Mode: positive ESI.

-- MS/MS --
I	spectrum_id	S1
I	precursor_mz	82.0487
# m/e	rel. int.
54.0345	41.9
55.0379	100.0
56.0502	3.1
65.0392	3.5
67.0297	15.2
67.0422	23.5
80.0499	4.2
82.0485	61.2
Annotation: Mass differences fit HCN to 55.0379. It comes off at 10.5 min.

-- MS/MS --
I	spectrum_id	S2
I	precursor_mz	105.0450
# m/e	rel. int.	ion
54.0347	2.6
55.0186	27.6
64.0189	100.0	C4H2N+ loss of C2H3N
73.0452	1.6
78.0344	2.8
105.0451	51.9	precursor
Annotation: Tentative composition C6H5N2+. This scan alone may not settle the call. Confidence 0.89. It comes off at 10.5 min.

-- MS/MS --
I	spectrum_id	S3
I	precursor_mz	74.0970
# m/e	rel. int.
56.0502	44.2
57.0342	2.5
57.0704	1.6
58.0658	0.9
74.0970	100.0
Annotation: Tentative composition C4H12N+. It comes off at 10.5 min.

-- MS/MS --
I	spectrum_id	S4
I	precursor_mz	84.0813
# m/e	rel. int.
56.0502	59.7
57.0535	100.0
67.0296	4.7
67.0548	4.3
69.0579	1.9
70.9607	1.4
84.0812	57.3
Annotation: Likely formula C5H9N ([M+H]+, ion C5H10N+). It comes off at 10.4 min.

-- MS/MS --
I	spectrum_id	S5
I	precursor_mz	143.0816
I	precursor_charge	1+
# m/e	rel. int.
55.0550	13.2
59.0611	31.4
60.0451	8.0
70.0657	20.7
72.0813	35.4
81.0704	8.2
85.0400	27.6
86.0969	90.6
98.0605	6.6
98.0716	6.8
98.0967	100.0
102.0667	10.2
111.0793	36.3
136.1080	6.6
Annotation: Ion formula C6H11N2O2+; adduct and structure open. Some main peaks are unassigned, so the spectrum may be mixed. It comes off at 10.4 min.

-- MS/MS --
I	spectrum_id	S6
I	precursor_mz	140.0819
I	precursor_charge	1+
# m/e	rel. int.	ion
56.0502	45.6	C3H6N+ loss of C3H4N2O
59.0610	63.5	C2H7N2+ loss of C4H3NO
59.9309	46.1
70.0657	86.3	C4H8N+ loss of C2H2N2O
83.0608	40.5	C4H7N2+ loss of C2H3NO
84.0812	74.5	C5H10N+ loss of CN2O
97.0764	38.9	C5H9N2+ loss of HNCO
98.0716	43.3	C4H8N3+ loss of C2H2O
100.0508	97.6	C3H6N3O+ loss of C3H4
100.0872	100.0
111.0919	38.3
112.0873	46.2	C5H10N3+ loss of CO
118.9673	88.5
125.1073	64.7
Annotation: Tentative composition C6H10N3O+. Confidence 0.81. It comes off at 10.4 min.

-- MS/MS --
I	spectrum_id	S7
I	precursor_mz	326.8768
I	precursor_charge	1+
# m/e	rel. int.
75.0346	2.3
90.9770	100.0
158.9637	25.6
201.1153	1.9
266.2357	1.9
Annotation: Reads as inorganic or metal-containing ion. Confidence 0.80. It comes off at 10.5 min.

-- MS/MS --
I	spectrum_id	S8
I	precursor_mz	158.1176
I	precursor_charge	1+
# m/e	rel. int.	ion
56.0501	32.9	C3H6N+
57.0706	8.7	C4H9+
58.0658	8.1	C3H8N+
59.0611	18.3
69.0704	28.6	C5H9+ loss of C3H7NO2
70.0658	12.4	C4H8N+ loss of C4H8O2
86.0968	73.0	C5H12N+ loss of C3H4O2
87.0557	100.0
100.0760	12.0	C5H10NO+ loss of C3H6O
102.0553	27.1	C4H8NO2+ loss of C4H8
102.0915	20.6	C5H12NO+ loss of C3H4O
112.1122	99.5	C7H14N+ loss of CH2O2
130.1226	4.6	C7H16NO+ loss of CO
158.1175	21.4	precursor
Annotation: Likely formula C8H15NO2 ([M+H]+, ion C8H16NO2+). Confidence 0.85. It comes off at 10.4 min.
Structure candidates for C8H15NO2 [M+H]+, most likely first: 2-(ethenylamino)-4-methylpentanoic acid, C=CNC(CC(C)C)C(=O)O, p=0.13 | 2-methyl-4-(2-methylpropyl)-1,3-oxazolidin-5-one, CC(C)CC1NC(C)OC1=O, p=0.04 | something else, p=0.83

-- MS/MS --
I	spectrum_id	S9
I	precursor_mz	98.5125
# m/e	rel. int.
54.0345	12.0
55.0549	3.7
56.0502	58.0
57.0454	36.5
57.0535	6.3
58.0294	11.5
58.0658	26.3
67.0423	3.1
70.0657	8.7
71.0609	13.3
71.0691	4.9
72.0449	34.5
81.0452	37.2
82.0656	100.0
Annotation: Unassigned. It comes off at 10.4 min.

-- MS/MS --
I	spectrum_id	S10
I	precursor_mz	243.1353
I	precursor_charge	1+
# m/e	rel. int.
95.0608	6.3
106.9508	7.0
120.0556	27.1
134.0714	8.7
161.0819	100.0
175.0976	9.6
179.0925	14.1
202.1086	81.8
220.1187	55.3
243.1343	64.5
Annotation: Low-mass fragments fit 134.0714 C7H8N3+, 120.0556 C6H6N3+, 95.0608 C5H7N2+. It comes off at 10.5 min.

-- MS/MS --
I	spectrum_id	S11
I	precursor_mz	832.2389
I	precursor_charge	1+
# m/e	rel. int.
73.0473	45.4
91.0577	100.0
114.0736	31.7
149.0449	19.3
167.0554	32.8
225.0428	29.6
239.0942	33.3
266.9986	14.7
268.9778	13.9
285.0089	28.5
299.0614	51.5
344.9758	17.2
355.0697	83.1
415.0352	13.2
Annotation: Reads as siloxane background ion. Confidence 0.95. It comes off at 10.4 min.

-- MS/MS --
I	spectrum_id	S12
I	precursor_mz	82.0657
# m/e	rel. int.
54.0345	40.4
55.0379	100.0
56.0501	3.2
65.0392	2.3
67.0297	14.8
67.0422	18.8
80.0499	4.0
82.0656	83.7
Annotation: Likely formula C5H7N ([M+H]+, ion C5H8N+). It comes off at 10.4 min.

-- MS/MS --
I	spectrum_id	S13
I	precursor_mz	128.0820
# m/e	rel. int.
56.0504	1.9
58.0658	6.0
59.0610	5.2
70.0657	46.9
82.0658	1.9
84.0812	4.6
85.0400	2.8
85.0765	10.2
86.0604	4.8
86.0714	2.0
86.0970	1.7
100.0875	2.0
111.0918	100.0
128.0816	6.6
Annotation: Tentative composition C5H10N3O+. Some main peaks are unassigned, so the spectrum may be mixed. It comes off at 10.4 min.

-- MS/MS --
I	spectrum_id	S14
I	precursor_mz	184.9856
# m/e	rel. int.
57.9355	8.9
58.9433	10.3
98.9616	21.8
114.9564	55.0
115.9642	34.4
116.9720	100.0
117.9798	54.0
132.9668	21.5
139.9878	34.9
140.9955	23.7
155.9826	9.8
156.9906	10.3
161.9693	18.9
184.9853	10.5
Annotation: Reads as inorganic or metal-containing ion. Confidence 0.80. It comes off at 10.5 min.

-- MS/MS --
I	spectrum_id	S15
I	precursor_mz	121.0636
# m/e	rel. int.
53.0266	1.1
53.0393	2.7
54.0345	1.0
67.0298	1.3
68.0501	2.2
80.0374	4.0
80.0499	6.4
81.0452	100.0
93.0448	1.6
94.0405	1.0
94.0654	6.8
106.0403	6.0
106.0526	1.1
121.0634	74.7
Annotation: Low-mass fragments fit 81.0452 C4H5N2+, 80.0499 C5H6N+. It comes off at 10.4 min.

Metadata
MS platform: Q Exactive Plus
Method: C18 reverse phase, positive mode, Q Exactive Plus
State: NC
Setting: city: Wilmington
Material: backyard soil
Extract: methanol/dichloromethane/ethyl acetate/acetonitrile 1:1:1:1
Title: Universtiy of Oklahoma USA soils 2019
